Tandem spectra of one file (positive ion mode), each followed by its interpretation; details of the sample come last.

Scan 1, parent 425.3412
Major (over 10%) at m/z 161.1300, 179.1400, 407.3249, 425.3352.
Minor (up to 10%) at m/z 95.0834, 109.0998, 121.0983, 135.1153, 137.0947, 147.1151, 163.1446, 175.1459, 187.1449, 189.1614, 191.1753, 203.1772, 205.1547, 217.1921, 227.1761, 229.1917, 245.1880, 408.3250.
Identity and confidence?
The ion is C29H45O2+. A better scan would help confirm this. Retention time: 707 s.

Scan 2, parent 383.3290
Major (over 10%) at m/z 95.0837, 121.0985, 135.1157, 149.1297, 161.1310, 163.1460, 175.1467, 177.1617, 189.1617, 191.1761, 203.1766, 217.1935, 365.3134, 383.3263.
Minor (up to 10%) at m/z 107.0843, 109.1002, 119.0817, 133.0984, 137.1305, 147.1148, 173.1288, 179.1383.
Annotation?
The ion is C27H43O+. (p = 1.00). Retention time: 703 s.
Peak assignments: m/z 95.0837 C7H11+; m/z 107.0843 C8H11+; m/z 109.1002 C8H13+; m/z 135.1157 C10H15+; m/z 147.1148 C11H15+; m/z 163.1460 C12H19+; m/z 175.1467 C13H19+; m/z 383.3263 C27H43O+ precursor

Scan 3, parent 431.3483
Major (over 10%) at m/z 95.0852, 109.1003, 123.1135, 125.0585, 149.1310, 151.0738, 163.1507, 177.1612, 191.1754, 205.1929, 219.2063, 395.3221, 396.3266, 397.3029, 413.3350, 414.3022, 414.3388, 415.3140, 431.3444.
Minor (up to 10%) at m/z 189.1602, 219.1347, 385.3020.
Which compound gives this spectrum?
Losses from the precursor: H2O to 413.3350. Candidate ion formulas, none certain: C23H47N2O5+ 0.82; C26H48NaO3+ 0.12. If right, neutral C23H46N2O5, [M+H]+. If C23H47N2O5+: fragment formulas: 415.3140 C22H43N2O5+, 413.3350 C23H45N2O4+, 397.3029 C22H41N2O4+, 395.3221 C23H43N2O3+, 385.3020 C21H41N2O4+, 219.2063 C11H27N2O2+, 219.1347 C9H19N2O4+, 151.0738 C9H11O2+, 125.0585 C7H9O2+, 109.1003 C8H13+, 95.0852 C7H11+. Retention time: 703 s.

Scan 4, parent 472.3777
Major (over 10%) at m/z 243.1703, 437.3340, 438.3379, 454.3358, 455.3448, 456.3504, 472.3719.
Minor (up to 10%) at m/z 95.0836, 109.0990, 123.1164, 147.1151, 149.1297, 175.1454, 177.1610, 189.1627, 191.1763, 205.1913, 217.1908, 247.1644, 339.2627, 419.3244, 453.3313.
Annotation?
Tentative composition C30H50NO3+. A better scan would help confirm this. Retention time: 709 s.

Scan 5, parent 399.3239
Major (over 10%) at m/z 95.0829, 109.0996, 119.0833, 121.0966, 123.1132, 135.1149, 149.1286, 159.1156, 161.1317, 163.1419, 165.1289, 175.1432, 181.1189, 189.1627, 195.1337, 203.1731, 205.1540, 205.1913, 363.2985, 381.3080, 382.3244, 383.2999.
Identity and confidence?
Small ions: 165.1289 C11H17O+, 163.1419 C7H19N2O2+. Candidate ion formulas, none certain: C22H43N2O4+ 0.16. Retention time: 717 s.

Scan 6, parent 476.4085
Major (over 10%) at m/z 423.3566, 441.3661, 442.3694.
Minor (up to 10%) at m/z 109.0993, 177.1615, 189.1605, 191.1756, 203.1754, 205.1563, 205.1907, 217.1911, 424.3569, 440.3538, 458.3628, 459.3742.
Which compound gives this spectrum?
The ion is C30H54NO3+. A better scan would help confirm this. Retention time: 718 s.

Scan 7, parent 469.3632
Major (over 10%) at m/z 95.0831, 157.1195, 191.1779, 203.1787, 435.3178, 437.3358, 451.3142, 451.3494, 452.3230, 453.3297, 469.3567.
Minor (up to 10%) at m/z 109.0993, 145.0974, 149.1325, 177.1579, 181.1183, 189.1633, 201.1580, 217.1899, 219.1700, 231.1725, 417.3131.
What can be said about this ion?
Losses from the precursor: H2O to 451.3494, CH4O to 437.3358. Candidate ion formulas, none certain: C26H49N2O5+ 0.74. If right, neutral C26H48N2O5, [M+H]+. If C26H49N2O5+: fragments: 453.3297 C25H45N2O5+, 451.3494 C26H47N2O4+, 437.3358 C25H45N2O4+, 435.3178 C25H43N2O4+, 417.3131 C25H41N2O3+, 219.1700 C10H23N2O3+, 201.1580 C10H21N2O2+, 181.1183 C6H17N2O4+, 145.0974 C6H13N2O2+, 109.0993 C8H13+. Retention time: 720 s.

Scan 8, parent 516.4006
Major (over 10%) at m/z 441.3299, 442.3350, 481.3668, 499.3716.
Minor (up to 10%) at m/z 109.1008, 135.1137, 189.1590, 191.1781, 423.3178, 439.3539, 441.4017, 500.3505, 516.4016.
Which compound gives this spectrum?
Tentative composition C30H55NNaO4+. This ion alone may not settle the call. (p = 0.57). Retention time: 711 s.
Peak assignments: m/z 441.3299 C27H46NaO3+; m/z 499.3716 C30H52NaO4+; m/z 516.4016 C30H55NNaO4+ precursor

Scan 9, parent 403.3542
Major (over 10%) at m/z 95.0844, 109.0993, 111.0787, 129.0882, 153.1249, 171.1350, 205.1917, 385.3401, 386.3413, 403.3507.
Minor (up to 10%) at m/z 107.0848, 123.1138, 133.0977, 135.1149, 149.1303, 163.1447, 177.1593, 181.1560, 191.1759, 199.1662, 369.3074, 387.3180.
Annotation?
Losses from the precursor: H2O to 385.3401. Candidate ion formulas, none certain: C22H47N2O4+ 0.33; C25H48NaO2+ 0.15. Retention time: 716 s.

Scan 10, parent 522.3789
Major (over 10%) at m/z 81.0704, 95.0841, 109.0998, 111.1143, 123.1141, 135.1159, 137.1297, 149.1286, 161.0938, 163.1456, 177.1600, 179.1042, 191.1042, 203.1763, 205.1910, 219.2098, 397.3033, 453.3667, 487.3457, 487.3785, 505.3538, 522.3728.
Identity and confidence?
Likely formula C30H48O6 ([M+NH4]+, ion C30H52NO6+). Some main peaks are unassigned, so the spectrum may be mixed. Retention time: 705 s.

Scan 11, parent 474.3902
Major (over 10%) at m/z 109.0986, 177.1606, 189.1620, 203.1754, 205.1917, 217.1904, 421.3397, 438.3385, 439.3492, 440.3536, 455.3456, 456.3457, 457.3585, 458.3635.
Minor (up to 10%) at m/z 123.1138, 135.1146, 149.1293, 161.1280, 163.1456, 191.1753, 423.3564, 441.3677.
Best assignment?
The ion is C30H52NO3+. A better scan would help confirm this. Retention time: 716 s.

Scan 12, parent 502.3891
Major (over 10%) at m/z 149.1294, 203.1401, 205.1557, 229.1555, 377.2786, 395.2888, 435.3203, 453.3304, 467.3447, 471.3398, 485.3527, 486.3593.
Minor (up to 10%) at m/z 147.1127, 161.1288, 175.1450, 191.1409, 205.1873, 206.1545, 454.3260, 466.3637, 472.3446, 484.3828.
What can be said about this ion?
The ion is C31H52NO4+. A better scan would help confirm this. Retention time: 722 s.

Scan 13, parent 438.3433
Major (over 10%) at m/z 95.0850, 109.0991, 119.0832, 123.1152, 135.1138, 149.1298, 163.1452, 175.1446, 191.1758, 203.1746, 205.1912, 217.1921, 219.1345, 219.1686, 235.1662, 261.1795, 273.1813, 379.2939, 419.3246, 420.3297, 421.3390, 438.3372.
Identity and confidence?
Losses from the precursor: H2O to 420.3297. Retention time: 713 s.

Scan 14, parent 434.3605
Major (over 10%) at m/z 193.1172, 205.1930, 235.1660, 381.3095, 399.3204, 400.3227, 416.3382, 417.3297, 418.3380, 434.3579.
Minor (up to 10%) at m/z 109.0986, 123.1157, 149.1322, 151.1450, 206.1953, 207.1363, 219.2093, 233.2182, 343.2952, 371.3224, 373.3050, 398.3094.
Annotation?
Tentative composition C27H48NO3+. This ion alone may not settle the call. Retention time: 702 s.

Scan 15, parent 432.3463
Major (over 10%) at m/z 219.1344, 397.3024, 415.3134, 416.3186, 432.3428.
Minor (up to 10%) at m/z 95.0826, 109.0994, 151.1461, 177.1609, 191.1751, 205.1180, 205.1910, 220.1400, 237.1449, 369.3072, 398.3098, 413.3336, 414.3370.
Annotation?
Tentative composition C27H46NO3+. This ion alone may not settle the call. Retention time: 709 s.

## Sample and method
Sample origin: Euphorbia platyclada
Acquired on: Maxis II q-TOF
Preparation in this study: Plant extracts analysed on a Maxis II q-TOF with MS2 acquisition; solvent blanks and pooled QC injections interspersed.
Title: Various plant parts
